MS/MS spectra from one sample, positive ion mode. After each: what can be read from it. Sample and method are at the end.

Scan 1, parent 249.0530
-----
pk 56.0491 7 = C3H6N+ (loss of C5H7NO5S)
pk 56.9643 3
pk 58.9946 5 = C2H3S+ (loss of C6H10N2O5)
pk 67.0537 6 = C5H7+ (loss of C3H6N2O5S)
pk 81.0692 4
pk 84.0801 100 = C5H10N+ (loss of C3H3NO5S)
pk 84.9590 6
pk 86.0957 11 = C5H12N+ (loss of C3HNO5S)
pk 88.0386 4
pk 95.0848 3
pk 98.9745 4 = H3O4S+ (loss of C8H10N2O)
pk 100.0208 30 = C4H6NS+ (loss of C4H7NO5)
pk 110.0705 40
pk 116.0156 16 = C4H6NOS+ (loss of C4H7NO4)
pk 128.0155 3
pk 129.0022 3
pk 143.0182 3
pk 144.0106 6 = C5H6NO2S+ (loss of C3H7NO3)
pk 146.0262 13 = C5H8NO2S+ (loss of C3H5NO3)
pk 147.0129 7
pk 156.0758 36
pk 157.0425 4 = C6H9N2OS+ (loss of C2H4O4)
pk 161.0281 4
pk 162.0209 8 = C5H8NO3S+ (loss of C3H5NO2)
pk 203.0475 34 = C7H11N2O3S+ (loss of CH2O2)
pk 221.0325 4
pk 239.0431 3
pk 239.1127 5
-----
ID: Ion C8H13N2O5S+, likely [M+H]+ of C8H12N2O5S; structure open. It comes off at 2.8 min.

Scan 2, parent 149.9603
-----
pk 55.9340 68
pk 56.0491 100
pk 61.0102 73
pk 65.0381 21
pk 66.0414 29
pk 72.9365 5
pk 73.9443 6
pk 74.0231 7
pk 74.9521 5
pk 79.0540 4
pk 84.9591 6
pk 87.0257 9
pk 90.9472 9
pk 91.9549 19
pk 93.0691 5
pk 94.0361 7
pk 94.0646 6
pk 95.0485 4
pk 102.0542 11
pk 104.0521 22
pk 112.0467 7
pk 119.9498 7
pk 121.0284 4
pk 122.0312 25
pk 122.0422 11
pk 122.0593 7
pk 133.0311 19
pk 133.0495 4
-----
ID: Probably not a sample metabolite as such: iron adduct ion, FeC2H6O4+. A better scan would help confirm this. It comes off at 2.8 min.

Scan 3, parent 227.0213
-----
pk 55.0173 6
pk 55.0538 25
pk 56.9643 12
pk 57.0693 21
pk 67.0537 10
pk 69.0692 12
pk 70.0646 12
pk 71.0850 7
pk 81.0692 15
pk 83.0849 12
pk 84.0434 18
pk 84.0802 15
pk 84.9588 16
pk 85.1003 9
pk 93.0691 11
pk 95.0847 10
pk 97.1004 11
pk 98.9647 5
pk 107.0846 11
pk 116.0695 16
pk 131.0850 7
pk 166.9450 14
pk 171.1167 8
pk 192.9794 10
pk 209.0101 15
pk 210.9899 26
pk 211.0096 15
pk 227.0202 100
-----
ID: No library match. Formula: undetermined. Neutral losses: H2O to 209.0101. Small ions: 84.0434 C4H6NO+, 71.0850 C5H11+, 69.0692 C5H9+, 67.0537 C5H7+, 57.0693 C4H9+, 55.0538 C4H7+, 55.0173 C3H3O+. It comes off at 2.8 min.

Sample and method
Sample origin: Homo sapiens
Instrument: Orbitrap Fusion Lumos
Study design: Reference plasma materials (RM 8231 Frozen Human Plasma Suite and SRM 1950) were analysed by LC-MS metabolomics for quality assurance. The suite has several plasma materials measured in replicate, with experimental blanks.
Material: plasma (NIST RM 8231 suite)
Extract: cold ethanol protein precipitation
Group: suite 3 material B
Method: C18 HSS T3, positive mode
Study: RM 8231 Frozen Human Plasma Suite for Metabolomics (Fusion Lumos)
